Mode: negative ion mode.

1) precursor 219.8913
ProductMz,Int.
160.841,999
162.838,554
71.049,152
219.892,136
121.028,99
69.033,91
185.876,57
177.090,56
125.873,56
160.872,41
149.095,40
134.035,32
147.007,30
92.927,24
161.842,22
Likely inorganic or metal-containing ion. Confidence 0.80. tR 6.2 min. CE 40.

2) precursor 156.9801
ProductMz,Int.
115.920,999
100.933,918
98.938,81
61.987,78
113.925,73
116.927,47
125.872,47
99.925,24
Likely inorganic or metal-containing ion. Confidence 0.80. The spectrum may be mixed. tR 6.2 min. CE 40.

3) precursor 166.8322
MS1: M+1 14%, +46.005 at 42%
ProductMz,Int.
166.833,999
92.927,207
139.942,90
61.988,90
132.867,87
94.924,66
Likely inorganic or metal-containing ion. Confidence 0.80. tR 6.2 min. CE 40.

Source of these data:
Organism: Homo sapiens
Mass spectrometer: Thermo Q Exactive HF-X Orbitrap
Study design: Untargeted metabolomics of ferroptosis-resistant gastric cancer cells (SNU-668, Erastin-resistant) with ESRP1 knocked down by shRNA versus non-targeting control shRNA. The study asks how loss of ESRP1 changes cell metabolism.
Preparation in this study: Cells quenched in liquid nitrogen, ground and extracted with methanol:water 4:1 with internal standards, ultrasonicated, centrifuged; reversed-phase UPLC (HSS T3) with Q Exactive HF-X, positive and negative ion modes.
Genotype: ESRP1 knockdown (shRNA)
Strain: SNU-668 Erastin-resistant
Method: negative ion mode
Material: gastric cancer cells
Project: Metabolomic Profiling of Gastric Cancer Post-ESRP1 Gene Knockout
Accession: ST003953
